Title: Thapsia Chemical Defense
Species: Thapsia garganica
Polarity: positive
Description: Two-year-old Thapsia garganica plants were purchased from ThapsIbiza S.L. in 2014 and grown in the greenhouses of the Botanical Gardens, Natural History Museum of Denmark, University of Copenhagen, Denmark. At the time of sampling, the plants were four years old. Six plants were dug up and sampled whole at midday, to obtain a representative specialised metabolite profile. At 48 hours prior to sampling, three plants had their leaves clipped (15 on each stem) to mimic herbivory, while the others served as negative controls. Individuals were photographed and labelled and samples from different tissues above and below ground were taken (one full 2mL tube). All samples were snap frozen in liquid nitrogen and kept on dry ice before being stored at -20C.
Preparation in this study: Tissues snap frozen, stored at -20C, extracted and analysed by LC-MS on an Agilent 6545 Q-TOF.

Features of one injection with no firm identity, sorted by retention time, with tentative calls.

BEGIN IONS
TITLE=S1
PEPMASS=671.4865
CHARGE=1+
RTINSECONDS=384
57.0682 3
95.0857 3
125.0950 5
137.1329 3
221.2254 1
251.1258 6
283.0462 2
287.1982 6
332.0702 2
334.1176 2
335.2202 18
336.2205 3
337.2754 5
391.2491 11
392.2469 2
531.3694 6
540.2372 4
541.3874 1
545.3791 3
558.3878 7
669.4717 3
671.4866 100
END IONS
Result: Tentative composition C39H68NaO7+. A better scan would help confirm this. Confidence 0.74.
Fragment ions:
95.0857 C7H11+
125.0950 C8H13O+
137.1329 C10H17+
221.2254 C16H29+
391.2491 C23H35O5+
531.3694 C32H51O6+
541.3874 C32H54NaO5+
558.3878 C32H55NaO6+•
671.4866 C39H68NaO7+ (precursor)
Possible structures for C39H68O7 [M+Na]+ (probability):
Uvaricin, CCCCCCCCCCC(OC(C)=O)C1CCC(C2CCC(C(O)CCCCCCCCCCCCC3=CC(C)OC3=O)O2)O1, p=0.11
not listed, p=0.89

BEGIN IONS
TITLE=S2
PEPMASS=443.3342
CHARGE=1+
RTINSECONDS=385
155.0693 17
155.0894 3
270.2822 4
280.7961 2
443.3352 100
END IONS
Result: Tentative composition C23H48NaO6+. A better scan would help confirm this. Confidence 0.87.
Fragment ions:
155.0693 C8H11O3+
443.3352 C23H48NaO6+ (precursor)
Possible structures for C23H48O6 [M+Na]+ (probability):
2-[2-[2-[2-(2-tridecoxyethoxy)ethoxy]ethoxy]ethoxy]ethanol, CCCCCCCCCCCCCOCCOCCOCCOCCOCCO, p=0.12
CC(C)CCCCCCCCCCOCCOCCOCCOCCOCCO, p=0.06
CC(C)CC(C)CCCC(C)CCOCCOCCOCCOCCOCCO, p=0.04
CC(C)CC(C)CC(C)CC(C)COCCOCCOCCOCCOCCO, p=0.03
CCC(CCCCCCOCCOCCOCCOCCOCCO)CC(C)C, p=0.03
not listed, p=0.72

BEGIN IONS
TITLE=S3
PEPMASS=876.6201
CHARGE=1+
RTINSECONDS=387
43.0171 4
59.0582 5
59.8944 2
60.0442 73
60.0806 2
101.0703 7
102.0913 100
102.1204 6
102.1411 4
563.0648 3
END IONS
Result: Fragments with one fitting formula: 101.0703 C4H9N2O+, 60.0442 C2H6NO+.

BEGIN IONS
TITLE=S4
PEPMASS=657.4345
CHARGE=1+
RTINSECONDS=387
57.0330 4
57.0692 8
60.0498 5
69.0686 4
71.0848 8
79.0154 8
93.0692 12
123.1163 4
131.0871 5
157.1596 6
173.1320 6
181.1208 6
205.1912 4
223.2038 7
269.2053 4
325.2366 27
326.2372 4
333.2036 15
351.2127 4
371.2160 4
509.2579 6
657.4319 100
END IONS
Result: Tentative composition C39H61O8+. Confidence 0.58.
Fragment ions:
57.0330 C3H5O+
57.0692 C4H9+
69.0686 C5H9+
71.0848 C5H11+
93.0692 C7H9+
123.1163 C9H15+
173.1320 C13H17+
181.1208 C11H17O2+
223.2038 C15H27O+
325.2366 C19H33O4+
333.2036 C20H29O4+
657.4319 C39H61O8+ (precursor)
Possible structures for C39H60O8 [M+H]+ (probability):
CCCCCCCCCCCCCC1=C(O)C(=O)C(CC2=C(O)C(=O)C(CCCCCCCCCCCCC)=C(O)C2=O)=C(O)C1=O, p=0.38
not listed, p=0.62

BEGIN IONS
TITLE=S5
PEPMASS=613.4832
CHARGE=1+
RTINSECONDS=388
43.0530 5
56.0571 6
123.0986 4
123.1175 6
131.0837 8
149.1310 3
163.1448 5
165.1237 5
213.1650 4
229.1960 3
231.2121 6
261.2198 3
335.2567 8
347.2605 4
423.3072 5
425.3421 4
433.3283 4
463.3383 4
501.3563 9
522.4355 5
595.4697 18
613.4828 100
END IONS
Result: Likely formula C39H64O5 ([M+H]+, ion C39H65O5+). Confidence 0.84.
Fragment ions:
43.0530 C3H7+
123.1175 C9H15+
149.1310 C11H17+
229.1960 C17H25+
261.2198 C18H29O+
335.2567 C21H35O3+
423.3072 C25H43O5+
425.3421 C29H45O2+
433.3283 C27H45O4+
463.3383 C28H47O5+
501.3563 C31H49O5+
595.4697 C39H63O4+
613.4828 C39H65O5+ (precursor)

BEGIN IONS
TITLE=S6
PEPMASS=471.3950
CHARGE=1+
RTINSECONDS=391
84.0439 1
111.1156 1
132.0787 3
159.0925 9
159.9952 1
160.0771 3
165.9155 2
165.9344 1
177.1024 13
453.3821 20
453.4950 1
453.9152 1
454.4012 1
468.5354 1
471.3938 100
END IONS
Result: Likely N-arachinoyl-5-hydroxytryptamide, CCCCCCCCCCCCCCCCCCCC(=O)NCCc1c[nH]c2ccc(O)cc12 or a close isomer (C30H50N2O2, [M+H]+). A better scan would help confirm this. Confidence 0.88.
Fragment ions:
177.1024 C10H13N2O+
453.3821 C30H49N2O+
471.3938 C30H51N2O2+ (precursor)
Possible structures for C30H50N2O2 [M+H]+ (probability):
N-arachinoyl-5-hydroxytryptamide, CCCCCCCCCCCCCCCCCCCC(=O)NCCc1c[nH]c2ccc(O)cc12, p=0.88
not listed, p=0.12

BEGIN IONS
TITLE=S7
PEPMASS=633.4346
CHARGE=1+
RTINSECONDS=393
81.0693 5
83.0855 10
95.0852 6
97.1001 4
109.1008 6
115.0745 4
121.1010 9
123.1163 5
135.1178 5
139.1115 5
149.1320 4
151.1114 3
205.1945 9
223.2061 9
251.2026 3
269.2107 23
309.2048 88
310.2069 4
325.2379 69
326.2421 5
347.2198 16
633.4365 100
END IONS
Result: Tentative composition C35H62NaO8+. This ion alone may not settle the call. Confidence 0.56.
Fragment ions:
81.0693 C6H9+
83.0855 C6H11+
95.0852 C7H11+
97.1001 C7H13+
109.1008 C8H13+
115.0745 C6H11O2+
121.1010 C9H13+
123.1163 C9H15+
139.1115 C9H15O+
149.1320 C11H17+
205.1945 C15H25+
223.2061 C15H27O+
269.2107 C16H29O3+
325.2379 C19H33O4+
633.4365 C35H62NaO8+ (precursor)

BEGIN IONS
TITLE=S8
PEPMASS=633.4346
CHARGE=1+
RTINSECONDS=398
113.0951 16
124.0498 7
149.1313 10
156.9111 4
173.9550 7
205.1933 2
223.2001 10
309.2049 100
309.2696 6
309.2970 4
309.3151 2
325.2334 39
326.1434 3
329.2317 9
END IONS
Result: Tentative composition C35H62NaO8+. This ion alone may not settle the call. Confidence 0.59.
Fragment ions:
113.0951 C7H13O+
149.1313 C11H17+
325.2334 C17H34NaO4+
329.2317 C18H33O5+

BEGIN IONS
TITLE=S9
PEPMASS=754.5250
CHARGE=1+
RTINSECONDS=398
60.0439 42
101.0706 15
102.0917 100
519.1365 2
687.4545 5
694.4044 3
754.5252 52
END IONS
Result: Fragments with one fitting formula: 102.0917 C5H12NO+, 101.0706 C4H9N2O+, 60.0439 C2H6NO+.

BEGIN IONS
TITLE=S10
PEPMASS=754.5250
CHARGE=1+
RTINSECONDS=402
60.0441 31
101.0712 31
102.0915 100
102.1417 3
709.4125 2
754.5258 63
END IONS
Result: Fragments with one fitting formula: 101.0712 C4H9N2O+, 60.0441 C2H6NO+.

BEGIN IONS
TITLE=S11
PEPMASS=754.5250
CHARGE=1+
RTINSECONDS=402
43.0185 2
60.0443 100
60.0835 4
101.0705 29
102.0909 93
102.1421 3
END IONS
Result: Fragments with one fitting formula: 101.0705 C4H9N2O+, 60.0443 C2H6NO+.

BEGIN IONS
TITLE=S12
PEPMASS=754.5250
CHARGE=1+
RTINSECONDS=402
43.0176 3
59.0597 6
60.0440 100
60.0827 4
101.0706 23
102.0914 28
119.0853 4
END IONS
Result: Fragments with one fitting formula: 101.0706 C4H9N2O+, 60.0440 C2H6NO+, 59.0597 C2H7N2+.

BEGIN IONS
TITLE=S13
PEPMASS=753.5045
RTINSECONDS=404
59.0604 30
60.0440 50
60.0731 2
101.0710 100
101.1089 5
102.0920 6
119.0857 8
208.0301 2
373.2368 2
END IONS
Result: Fragments with one fitting formula: 119.0857 C9H11+, 102.0920 C5H12NO+, 101.0710 C4H9N2O+, 60.0440 C2H6NO+, 59.0604 C2H7N2+.

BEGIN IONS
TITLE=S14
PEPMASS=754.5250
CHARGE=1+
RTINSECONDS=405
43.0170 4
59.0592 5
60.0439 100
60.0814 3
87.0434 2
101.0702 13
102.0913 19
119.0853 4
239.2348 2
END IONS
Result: Fragments with one fitting formula: 101.0702 C4H9N2O+, 60.0439 C2H6NO+, 59.0592 C2H7N2+.

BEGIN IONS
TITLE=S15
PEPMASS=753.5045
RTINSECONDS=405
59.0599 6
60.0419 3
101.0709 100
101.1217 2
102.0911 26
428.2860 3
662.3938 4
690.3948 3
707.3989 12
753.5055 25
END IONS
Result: Fragments with one fitting formula: 101.0709 C4H9N2O+, 59.0599 C2H7N2+.

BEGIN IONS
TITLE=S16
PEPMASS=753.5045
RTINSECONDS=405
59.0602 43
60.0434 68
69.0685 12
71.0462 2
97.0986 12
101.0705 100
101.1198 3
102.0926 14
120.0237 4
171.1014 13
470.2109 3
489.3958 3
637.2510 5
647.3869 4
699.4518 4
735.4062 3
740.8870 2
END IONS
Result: Fragments with one fitting formula: 101.0705 C4H9N2O+, 69.0685 C5H9+, 60.0434 C2H6NO+, 59.0602 C2H7N2+.

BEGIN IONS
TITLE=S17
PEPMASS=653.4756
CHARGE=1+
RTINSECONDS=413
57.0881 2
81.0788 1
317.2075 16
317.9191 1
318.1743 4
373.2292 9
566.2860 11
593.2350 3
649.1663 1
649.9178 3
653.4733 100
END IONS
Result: Tentative composition C39H66NaO6+. A better scan would help confirm this.

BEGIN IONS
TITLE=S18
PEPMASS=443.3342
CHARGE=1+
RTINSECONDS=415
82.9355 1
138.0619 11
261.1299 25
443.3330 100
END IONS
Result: Tentative composition C23H48NaO6+. Likely class: Organooxygen compounds. Confidence 0.79.
Fragment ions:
261.1299 C10H22NaO6+
443.3330 C23H48NaO6+ (precursor)
Possible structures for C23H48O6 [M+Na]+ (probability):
2-[2-[2-[2-(2-tridecoxyethoxy)ethoxy]ethoxy]ethoxy]ethanol, CCCCCCCCCCCCCOCCOCCOCCOCCOCCO, p=0.30
CC(C)CCCCCCCCCCOCCOCCOCCOCCOCCO, p=0.04
not listed, p=0.66

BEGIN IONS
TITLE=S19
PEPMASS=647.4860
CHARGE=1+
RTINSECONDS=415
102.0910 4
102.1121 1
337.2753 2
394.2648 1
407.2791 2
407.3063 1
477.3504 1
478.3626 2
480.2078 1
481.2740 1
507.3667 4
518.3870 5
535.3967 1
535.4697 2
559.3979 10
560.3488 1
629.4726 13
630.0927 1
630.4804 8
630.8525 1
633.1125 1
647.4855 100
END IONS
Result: Likely formula C37H68O7 ([M+Na]+, ion C37H68NaO7+). This ion alone may not settle the call. Confidence 0.70.
Fragment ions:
337.2753 C21H37O3+
407.2791 C24H39O5+
477.3504 C27H50NaO5+
559.3979 C32H56NaO6+
629.4726 C37H66NaO6+
630.4804 C37H67NaO6+•
647.4855 C37H68NaO7+ (precursor)

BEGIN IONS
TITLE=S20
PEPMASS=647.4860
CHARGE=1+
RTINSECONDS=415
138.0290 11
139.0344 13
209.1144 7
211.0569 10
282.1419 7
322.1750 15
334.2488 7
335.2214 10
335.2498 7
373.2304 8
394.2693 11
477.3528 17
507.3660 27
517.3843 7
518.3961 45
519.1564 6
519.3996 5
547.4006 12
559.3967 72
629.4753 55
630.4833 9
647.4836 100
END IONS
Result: Tentative composition C37H68NaO7+. This ion alone may not settle the call. Confidence 0.71.
Fragment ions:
209.1144 C10H18NaO3+
211.0569 C8H12NaO5+
335.2214 C20H31O4+
517.3843 C30H54NaO5+
559.3967 C32H56NaO6+
629.4753 C37H66NaO6+
630.4833 C37H67NaO6+•
647.4836 C37H68NaO7+ (precursor)

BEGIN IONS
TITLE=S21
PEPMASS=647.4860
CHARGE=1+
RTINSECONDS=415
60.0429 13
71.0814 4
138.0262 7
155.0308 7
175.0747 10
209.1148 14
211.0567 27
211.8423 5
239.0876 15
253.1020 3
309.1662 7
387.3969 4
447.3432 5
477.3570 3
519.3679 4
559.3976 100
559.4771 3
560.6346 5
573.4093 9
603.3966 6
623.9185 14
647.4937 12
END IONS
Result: Tentative composition C37H68NaO7+. This ion alone may not settle the call. Confidence 0.73.
Fragment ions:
155.0308 C5H8NaO4+
175.0747 C11H11O2+
209.1148 C10H18NaO3+
211.0567 C8H12NaO5+
239.0876 C10H16NaO5+
309.1662 C15H26NaO5+
559.3976 C32H56NaO6+
573.4093 C33H58NaO6+

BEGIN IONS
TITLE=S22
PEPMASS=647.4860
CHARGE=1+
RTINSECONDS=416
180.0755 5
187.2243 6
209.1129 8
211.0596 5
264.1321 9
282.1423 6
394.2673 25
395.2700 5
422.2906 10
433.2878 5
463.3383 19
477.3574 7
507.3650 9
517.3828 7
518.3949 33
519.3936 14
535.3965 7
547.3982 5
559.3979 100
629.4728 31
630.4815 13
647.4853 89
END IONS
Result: Tentative composition C37H68NaO7+. This ion alone may not settle the call. Confidence 0.64.
Fragment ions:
209.1129 C10H18NaO3+
211.0596 C10H11O5+
477.3574 C29H49O5+
517.3828 C30H54NaO5+
547.3982 C31H56NaO6+
559.3979 C32H56NaO6+
629.4728 C37H66NaO6+
630.4815 C37H67NaO6+•
647.4853 C37H68NaO7+ (precursor)
